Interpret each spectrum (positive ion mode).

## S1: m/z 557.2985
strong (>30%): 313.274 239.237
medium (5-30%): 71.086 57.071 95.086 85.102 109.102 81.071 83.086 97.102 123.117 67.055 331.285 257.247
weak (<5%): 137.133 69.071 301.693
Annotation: Probably SQMG 16:0, C25H48O11S, as [M+H]+. Retention 8.4 min.
Peak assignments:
- m/z 57.071 C4H9+
- m/z 67.055 C5H7+
- m/z 69.071 C5H9+
- m/z 71.086 C5H11+
- m/z 81.071 C6H9+
- m/z 83.086 C6H11+
- m/z 85.102 C6H13+
- m/z 95.086 C7H11+
- m/z 97.102 C7H13+
- m/z 109.102 C8H13+
- m/z 123.117 C9H15+
- m/z 137.133 C10H17+
- m/z 239.237 C16H31O+
- m/z 257.247 C16H33O2+
- m/z 313.274 C19H37O3+
- m/z 331.285 C19H39O4+

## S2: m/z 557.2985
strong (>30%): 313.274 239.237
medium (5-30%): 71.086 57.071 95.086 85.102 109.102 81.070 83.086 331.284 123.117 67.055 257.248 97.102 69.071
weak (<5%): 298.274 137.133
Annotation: Probably SQMG 16:0, C25H48O11S, as [M+H]+. Retention 8.6 min.
Peak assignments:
- m/z 57.071 C4H9+
- m/z 67.055 C5H7+
- m/z 69.071 C5H9+
- m/z 71.086 C5H11+
- m/z 81.070 C6H9+
- m/z 83.086 C6H11+
- m/z 85.102 C6H13+
- m/z 95.086 C7H11+
- m/z 97.102 C7H13+
- m/z 109.102 C8H13+
- m/z 123.117 C9H15+
- m/z 239.237 C16H31O+
- m/z 257.248 C16H33O2+
- m/z 313.274 C19H37O3+
- m/z 331.284 C19H39O4+

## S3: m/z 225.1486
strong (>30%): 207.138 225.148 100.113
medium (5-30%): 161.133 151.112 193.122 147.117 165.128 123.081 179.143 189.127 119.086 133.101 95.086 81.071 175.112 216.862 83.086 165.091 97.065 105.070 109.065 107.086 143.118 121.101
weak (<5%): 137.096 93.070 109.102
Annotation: Ion C13H21O3+, likely [M+H]+ of C13H20O3; structure open. Retention 8.6 min.
Peak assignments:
- m/z 81.071 C6H9+
- m/z 83.086 C6H11+
- m/z 93.070 C7H9+
- m/z 95.086 C7H11+
- m/z 97.065 C6H9O+
- m/z 105.070 C8H9+
- m/z 107.086 C8H11+
- m/z 109.065 C7H9O+
- m/z 109.102 C8H13+
- m/z 119.086 C9H11+
- m/z 121.101 C9H13+
- m/z 123.081 C8H11O+
- m/z 133.101 C10H13+
- m/z 137.096 C9H13O+
- m/z 147.117 C11H15+
- m/z 151.112 C10H15O+
- m/z 161.133 C12H17+
- m/z 165.091 C10H13O2+
- m/z 165.128 C11H17O+
- m/z 175.112 C12H15O+
- m/z 179.143 C12H19O+
- m/z 189.127 C13H17O+
- m/z 193.122 C12H17O2+
- m/z 207.138 C13H19O2+
- m/z 225.148 precursor

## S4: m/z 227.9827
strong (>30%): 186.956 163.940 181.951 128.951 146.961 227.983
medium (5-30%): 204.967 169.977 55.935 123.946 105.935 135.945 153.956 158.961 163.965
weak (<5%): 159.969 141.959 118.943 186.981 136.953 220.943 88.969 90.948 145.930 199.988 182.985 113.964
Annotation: Likely inorganic or metal-containing ion. Retention 8.5 min.

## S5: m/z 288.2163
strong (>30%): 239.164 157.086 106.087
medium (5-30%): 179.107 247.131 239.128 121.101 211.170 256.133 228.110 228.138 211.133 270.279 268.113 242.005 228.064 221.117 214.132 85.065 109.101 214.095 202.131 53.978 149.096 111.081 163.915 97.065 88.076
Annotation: Ion formula probably C15H30NO4+. Retention 8.4 min.
Peak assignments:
- m/z 85.065 C5H9O+
- m/z 88.076 C4H10NO+
- m/z 97.065 C6H9O+
- m/z 106.087 C4H12NO2+
- m/z 109.101 C8H13+
- m/z 111.081 C7H11O+
- m/z 121.101 C9H13+
- m/z 149.096 C10H13O+
- m/z 157.086 C8H13O3+
- m/z 211.133 C12H19O3+
- m/z 211.170 C13H23O2+
- m/z 239.164 C14H23O3+

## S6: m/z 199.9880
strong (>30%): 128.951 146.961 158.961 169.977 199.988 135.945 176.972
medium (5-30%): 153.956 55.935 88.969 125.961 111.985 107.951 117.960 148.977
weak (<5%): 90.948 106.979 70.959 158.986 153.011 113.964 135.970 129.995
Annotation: Likely inorganic or metal-containing ion. Retention 8.6 min.

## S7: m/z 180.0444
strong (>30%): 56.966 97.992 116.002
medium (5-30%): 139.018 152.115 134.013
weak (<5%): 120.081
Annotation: Reads as calcium adduct ion (CaC6H10N3O+). Retention 8.4 min.

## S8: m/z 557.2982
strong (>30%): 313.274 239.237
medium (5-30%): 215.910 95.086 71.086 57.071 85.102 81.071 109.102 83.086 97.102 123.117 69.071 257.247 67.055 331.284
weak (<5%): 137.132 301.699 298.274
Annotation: Probably SQMG 16:0, C25H48O11S, as [M+H]+. Retention 8.7 min.
Peak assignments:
- m/z 57.071 C4H9+
- m/z 67.055 C5H7+
- m/z 69.071 C5H9+
- m/z 71.086 C5H11+
- m/z 81.071 C6H9+
- m/z 83.086 C6H11+
- m/z 85.102 C6H13+
- m/z 95.086 C7H11+
- m/z 97.102 C7H13+
- m/z 109.102 C8H13+
- m/z 123.117 C9H15+
- m/z 137.132 C10H17+
- m/z 239.237 C16H31O+
- m/z 257.247 C16H33O2+
- m/z 313.274 C19H37O3+
- m/z 331.284 C19H39O4+

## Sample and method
Organism listed for the study: Synechococcus and Environmental
MS platform: Q-Exactive HF
Preparation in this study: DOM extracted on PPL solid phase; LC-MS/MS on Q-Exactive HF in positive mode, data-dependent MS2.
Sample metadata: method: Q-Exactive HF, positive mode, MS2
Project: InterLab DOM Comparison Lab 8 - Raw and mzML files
